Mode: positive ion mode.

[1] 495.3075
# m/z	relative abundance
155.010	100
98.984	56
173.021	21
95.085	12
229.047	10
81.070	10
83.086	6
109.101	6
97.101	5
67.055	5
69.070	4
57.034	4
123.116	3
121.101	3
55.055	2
Likely formula C24H47O8P ([M+H]+, ion C24H48O8P+). Estimated probability 0.99. RT 365 s.
Fragment ions: 67.055: C5H7+ | 69.070: C5H9+ | 81.070: C6H9+ | 83.086: C6H11+ | 95.085: C7H11+ | 97.101: C7H13+ | 98.984: H4O4P+ | 109.101: C8H13+ | 155.010: C3H8O5P+ | 173.021: C3H10O6P+ | 229.047: C6H14O7P+

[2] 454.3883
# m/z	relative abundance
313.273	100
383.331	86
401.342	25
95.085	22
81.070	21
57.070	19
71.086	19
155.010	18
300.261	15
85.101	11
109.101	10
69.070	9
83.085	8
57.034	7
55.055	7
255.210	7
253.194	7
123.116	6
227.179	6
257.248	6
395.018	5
[M+NH4]+ of C27H48O4; probably 5beta-cholestane-3alpha,7alpha,12alpha,26-tetrol, CC(CO)CCCC(C)C1CCC2C3C(O)CC4CC(O)CCC4(C)C3CC(O)C12C or a near isomer. This scan alone may not settle the call. Estimated probability 0.79. RT 363 s.
Possible structures for C27H48O4 [M+NH4]+ (probability): 0.22 5beta-cholestane-3alpha,7alpha,12alpha,26-tetrol, CC(CO)CCCC(C)C1CCC2C3C(O)CC4CC(O)CCC4(C)C3CC(O)C12C | 0.09 Cholestane-3,7,12,25-tetrol, CC(CCCC(C)(C)O)C1CCC2C3C(O)CC4CC(O)CCC4(C)C3CC(O)C12C | 0.05 5alpha-Cholestane-3alpha,7alpha,16alpha,26-tetrol, CC(CO)CCCC(C)C1C(O)CC2C3C(O)CC4CC(O)CCC4(C)C3CCC21C | 0.04 5beta-Cholestane-3alpha,7alpha,12alpha,23-tetrol, CC(C)CC(O)CC(C)C1CCC2C3C(O)CC4CC(O)CCC4(C)C3CC(O)C12C | 0.04 5beta-cholestane-3alpha,7alpha,12alpha,24-tetrol, CC(C)C(O)CCC(C)C1CCC2C3C(O)CC4CC(O)CCC4(C)C3CC(O)C12C | 0.56 something else
Fragment ions: 55.055: C4H7+ | 57.034: C3H5O+ | 57.070: C4H9+ | 69.070: C5H9+ | 71.086: C5H11+ | 81.070: C6H9+ | 83.085: C6H11+ | 85.101: C6H13+ | 95.085: C7H11+ | 109.101: C8H13+ | 123.116: C9H15+ | 227.179: C17H23+ | 257.248: C16H33O2+ (loss of C11H19NO2) | 313.273: C19H37O3+ (loss of C8H15NO) | 383.331: C27H43O+ (loss of H9NO3) | 401.342: C27H45O2+ (loss of 2 H2O + NH3)

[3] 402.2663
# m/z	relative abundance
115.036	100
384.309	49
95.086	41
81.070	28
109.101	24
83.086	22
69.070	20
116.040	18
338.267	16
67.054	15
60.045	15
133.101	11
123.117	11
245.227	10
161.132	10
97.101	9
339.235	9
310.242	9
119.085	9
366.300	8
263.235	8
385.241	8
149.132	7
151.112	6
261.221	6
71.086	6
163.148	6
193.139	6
Likely formula C21H39NO4S ([M+H]+, ion C21H40NO4S+). Estimated probability 0.74. RT 367 s.
Possible structures for C21H39NO4S [M+H]+ (probability): 0.27 4-(2-amino-2-carboxyethyl)sulfanyloctadec-5-enoic acid, CCCCCCCCCCCCC=CC(CCC(=O)O)SCC(N)C(=O)O | 0.05 CCCCCCCCCCCCCC=CC(CC(=O)O)SCC(N)C(=O)O (in silico) | 0.68 something else
Fragment ions: 60.045: C2H6NO+ | 67.054: C5H7+ | 69.070: C5H9+ | 71.086: C5H11+ | 81.070: C6H9+ | 83.086: C6H11+ | 95.086: C7H11+ | 97.101: C7H13+ | 109.101: C8H13+ | 119.085: C9H11+ | 123.117: C9H15+ | 133.101: C10H13+ | 149.132: C11H17+ | 151.112: C10H15O+ | 161.132: C12H17+ | 163.148: C12H19+ | 245.227: C18H29+ (loss of C3H11NO4S) | 261.221: C18H29O+ (loss of C3H11NO3S) | 339.235: C20H35O2S+ (loss of CH5NO2) | 385.241: C21H37O4S+ (loss of NH3)

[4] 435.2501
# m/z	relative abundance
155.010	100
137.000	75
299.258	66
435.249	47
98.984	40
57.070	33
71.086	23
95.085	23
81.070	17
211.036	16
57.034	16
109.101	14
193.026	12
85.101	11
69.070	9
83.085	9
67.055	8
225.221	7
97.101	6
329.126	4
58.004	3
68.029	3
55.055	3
Tentatively the lipid LPG 15:0 (C21H43O9P, [M+H-2H2O]+). Estimated probability 0.64. RT 363 s.
Fragment ions: 57.034: C3H5O+ | 57.070: C4H9+ | 67.055: C5H7+ | 69.070: C5H9+ | 71.086: C5H11+ | 81.070: C6H9+ | 83.085: C6H11+ | 85.101: C6H13+ | 95.085: C7H11+ | 97.101: C7H13+ | 98.984: H4O4P+ | 109.101: C8H13+ | 137.000: C3H6O4P+ | 155.010: C3H8O5P+ | 193.026: C6H10O5P+ | 211.036: C6H12O6P+ | 225.221: C15H29O+ | 299.258: C18H35O3+ (loss of C3H5O4P) | 435.249: C21H40O7P+ (precursor)

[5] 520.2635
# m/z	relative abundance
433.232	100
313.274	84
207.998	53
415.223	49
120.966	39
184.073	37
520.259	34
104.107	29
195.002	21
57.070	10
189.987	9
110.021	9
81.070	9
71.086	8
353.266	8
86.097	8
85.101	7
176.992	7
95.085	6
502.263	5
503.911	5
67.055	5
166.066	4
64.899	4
Tentatively the lipid LPS 16:0 (C22H44NO9P, [M+Na]+). Estimated probability 0.53. RT 368 s.
Fragment ions: 57.070: C4H9+ | 67.055: C5H7+ | 71.086: C5H11+ | 81.070: C6H9+ | 85.101: C6H13+ | 86.097: C5H12N+ | 95.085: C7H11+ | 104.107: C5H14NO+ | 110.021: C3H5NNaO2+ | 176.992: C3H7NaO5P+ | 189.987: C3H6NNaO5P+ | 195.002: C3H9NaO6P+ | 207.998: C3H8NNaO6P+ | 313.274: C19H37O3+ | 353.266: C19H38NaO4+ (loss of C3H6NO5P) | 433.232: C19H39NaO7P+ (loss of C3H5NO2) | 520.259: C22H44NNaO9P+ (precursor)

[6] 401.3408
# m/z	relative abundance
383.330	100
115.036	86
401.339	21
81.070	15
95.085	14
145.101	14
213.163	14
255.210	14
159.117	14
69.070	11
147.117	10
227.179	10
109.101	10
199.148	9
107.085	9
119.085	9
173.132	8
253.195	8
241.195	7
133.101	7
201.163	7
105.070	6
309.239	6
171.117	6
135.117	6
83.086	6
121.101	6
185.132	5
[M+H-2H2O]+ of C27H48O4; a weak lead is 5beta-cholestane-3alpha,7alpha,12alpha,26-tetrol, CC(CO)CCCC(C)C1CCC2C3C(O)CC4CC(O)CCC4(C)C3CC(O)C12C or something close to it. Estimated probability 0.58. RT 362 s.
Possible structures for C27H48O4 [M+H-2H2O]+ (probability): 0.46 5beta-cholestane-3alpha,7alpha,12alpha,26-tetrol, CC(CO)CCCC(C)C1CCC2C3C(O)CC4CC(O)CCC4(C)C3CC(O)C12C | 0.54 something else
Fragment ions: 69.070: C5H9+ | 81.070: C6H9+ | 83.086: C6H11+ | 95.085: C7H11+ | 105.070: C8H9+ | 107.085: C8H11+ | 109.101: C8H13+ | 119.085: C9H11+ | 121.101: C9H13+ | 133.101: C10H13+ | 135.117: C10H15+ | 145.101: C11H13+ | 147.117: C11H15+ | 159.117: C12H15+ | 171.117: C13H15+ | 173.132: C13H17+ | 185.132: C14H17+ | 199.148: C15H19+ | 201.163: C15H21+ | 213.163: C16H21+ (loss of C11H24O2) | 227.179: C17H23+ (loss of C10H22O2) | 241.195: C18H25+ (loss of C9H20O2) | 255.210: C19H27+ (loss of C8H18O2) | 383.330: C27H43O+ (loss of H2O) | 401.339: C27H45O2+ (precursor)

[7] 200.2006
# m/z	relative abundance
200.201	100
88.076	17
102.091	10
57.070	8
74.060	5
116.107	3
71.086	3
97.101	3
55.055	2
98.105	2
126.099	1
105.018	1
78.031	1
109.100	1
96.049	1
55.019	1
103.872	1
[M+H]+ of C12H25NO; probably Dodecanamide, CCCCCCCCCCCC(N)=O or a near isomer. Estimated probability 0.74. RT 363 s.
Possible structures for C12H25NO [M+H]+ (probability): 0.74 Dodecanamide, CCCCCCCCCCCC(N)=O | 0.26 something else
Fragment ions: 55.019: C3H3O+ (loss of C9H23N) | 55.055: C4H7+ (loss of C8H19NO) | 57.070: C4H9+ (loss of C8H17NO) | 71.086: C5H11+ (loss of C7H15NO) | 74.060: C3H8NO+ (loss of C9H18) | 88.076: C4H10NO+ (loss of C8H16) | 97.101: C7H13+ (loss of C5H13NO) | 102.091: C5H12NO+ (loss of C7H14) | 109.100: C8H13+ (loss of C4H13NO) | 116.107: C6H14NO+ (loss of C6H12) | 200.201: C12H26NO+ (precursor)

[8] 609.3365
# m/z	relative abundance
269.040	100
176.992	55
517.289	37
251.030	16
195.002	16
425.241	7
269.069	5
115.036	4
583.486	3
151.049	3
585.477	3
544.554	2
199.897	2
Tentative composition C27H55NaO11P+. Estimated probability 0.57. RT 366 s.
Possible structures for C27H55O11P [M+Na]+ (probability): 0.15 CCCCCCCCCCCCCCCCCC(=O)OCC(O)COP(=O)(OCC(O)CO)OCC(O)CO (in silico) | 0.85 something else
Fragment ions: 176.992: C3H7NaO5P+ | 195.002: C3H9NaO6P+ | 251.030: C6H13NaO7P+ | 269.040: C6H15NaO8P+ | 517.289: C24H47NaO8P+ (loss of C3H8O3)

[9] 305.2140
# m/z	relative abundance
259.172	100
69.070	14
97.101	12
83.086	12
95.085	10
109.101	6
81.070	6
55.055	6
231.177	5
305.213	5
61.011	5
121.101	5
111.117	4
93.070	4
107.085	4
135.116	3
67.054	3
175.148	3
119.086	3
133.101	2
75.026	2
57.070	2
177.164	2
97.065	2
Likely formula C16H32O3S ([M+H]+, ion C16H33O3S+). Estimated probability 0.78. RT 360 s.
Fragment ions: 55.055: C4H7+ | 61.011: C2H5S+ | 69.070: C5H9+ | 81.070: C6H9+ | 83.086: C6H11+ | 95.085: C7H11+ | 97.101: C7H13+ | 109.101: C8H13+ (loss of C8H20O3S) | 111.117: C8H15+ (loss of C8H18O3S) | 121.101: C9H13+ (loss of C7H20O3S) | 231.177: C13H27OS+ (loss of C3H6O2) | 259.172: C14H27O2S+ (loss of C2H6O) | 305.213: C16H33O3S+ (precursor)

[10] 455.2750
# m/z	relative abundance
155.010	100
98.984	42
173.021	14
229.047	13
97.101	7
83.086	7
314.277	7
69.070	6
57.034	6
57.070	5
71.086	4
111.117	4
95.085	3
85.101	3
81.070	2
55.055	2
Tentatively the lipid LPG O-15:1 (C21H43O8P, [M+H]+). Estimated probability 0.51. RT 368 s.
Fragment ions: 57.034: C3H5O+ | 57.070: C4H9+ | 69.070: C5H9+ | 71.086: C5H11+ | 83.086: C6H11+ | 97.101: C7H13+ | 98.984: H4O4P+ | 155.010: C3H8O5P+ | 173.021: C3H10O6P+ | 229.047: C6H14O7P+

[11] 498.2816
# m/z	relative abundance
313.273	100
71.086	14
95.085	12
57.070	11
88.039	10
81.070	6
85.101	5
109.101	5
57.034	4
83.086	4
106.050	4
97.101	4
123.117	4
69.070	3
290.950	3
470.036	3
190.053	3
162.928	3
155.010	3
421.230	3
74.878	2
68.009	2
Probably LPS 16:0, C22H44NO9P, as [M+H]+. Estimated probability 0.73. RT 360 s.
Fragment ions: 57.034: C3H5O+ | 57.070: C4H9+ | 71.086: C5H11+ | 81.070: C6H9+ | 83.086: C6H11+ | 85.101: C6H13+ | 88.039: C3H6NO2+ | 95.085: C7H11+ | 97.101: C7H13+ | 106.050: C3H8NO3+ | 109.101: C8H13+ | 313.273: C19H37O3+ (loss of C3H8NO6P)

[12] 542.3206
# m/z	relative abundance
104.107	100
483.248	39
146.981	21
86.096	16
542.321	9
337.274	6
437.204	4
Likely formula C26H50NO7P ([M+Na]+, ion C26H50NNaO7P+). Estimated probability 0.96. RT 365 s.
Fragment ions: 86.096: C5H12N+ | 104.107: C5H14NO+ | 146.981: C2H5NaO4P+ | 337.274: C21H37O3+ | 483.248: C23H41NaO7P+ (loss of C3H9N) | 542.321: C26H50NNaO7P+ (precursor)

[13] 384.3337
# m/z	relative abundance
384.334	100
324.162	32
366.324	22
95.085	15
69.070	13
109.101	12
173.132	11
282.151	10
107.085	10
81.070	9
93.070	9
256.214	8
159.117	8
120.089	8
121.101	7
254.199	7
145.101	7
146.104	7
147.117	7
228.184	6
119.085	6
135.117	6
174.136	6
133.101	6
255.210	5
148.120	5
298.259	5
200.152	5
Ion formula C27H43O+; adduct and structure open. The selected precursor is its M+1 isotope peak. RT 361 s.

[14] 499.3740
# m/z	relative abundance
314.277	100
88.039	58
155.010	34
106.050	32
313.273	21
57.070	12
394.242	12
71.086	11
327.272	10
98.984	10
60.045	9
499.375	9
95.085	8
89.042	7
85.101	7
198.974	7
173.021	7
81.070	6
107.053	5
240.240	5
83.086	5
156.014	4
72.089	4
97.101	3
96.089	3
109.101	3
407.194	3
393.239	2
By mass alone: 106.050 C3H8NO3+, 95.085 C7H11+, 88.039 C3H6NO2+, 85.101 C6H13+, 81.070 C6H9+, 71.086 C5H11+, 60.045 C2H6NO+, 57.070 C4H9+. RT 368 s.

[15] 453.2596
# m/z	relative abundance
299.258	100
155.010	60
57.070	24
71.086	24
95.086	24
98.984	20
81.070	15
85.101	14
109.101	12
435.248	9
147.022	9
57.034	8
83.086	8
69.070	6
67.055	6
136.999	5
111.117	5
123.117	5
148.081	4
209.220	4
Tentative composition C21H42O8P+. Estimated probability 0.70. RT 363 s.
Fragment ions: 57.034: C3H5O+ | 57.070: C4H9+ | 67.055: C5H7+ | 69.070: C5H9+ | 71.086: C5H11+ | 81.070: C6H9+ | 83.086: C6H11+ | 85.101: C6H13+ | 95.086: C7H11+ | 98.984: H4O4P+ | 109.101: C8H13+ | 111.117: C8H15+ | 123.117: C9H15+ | 136.999: C3H6O4P+ | 155.010: C3H8O5P+ | 299.258: C18H35O3+ (loss of C3H7O5P)

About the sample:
Source given for the study: environmental samples
Mass spectrometer: Q Exactive
Study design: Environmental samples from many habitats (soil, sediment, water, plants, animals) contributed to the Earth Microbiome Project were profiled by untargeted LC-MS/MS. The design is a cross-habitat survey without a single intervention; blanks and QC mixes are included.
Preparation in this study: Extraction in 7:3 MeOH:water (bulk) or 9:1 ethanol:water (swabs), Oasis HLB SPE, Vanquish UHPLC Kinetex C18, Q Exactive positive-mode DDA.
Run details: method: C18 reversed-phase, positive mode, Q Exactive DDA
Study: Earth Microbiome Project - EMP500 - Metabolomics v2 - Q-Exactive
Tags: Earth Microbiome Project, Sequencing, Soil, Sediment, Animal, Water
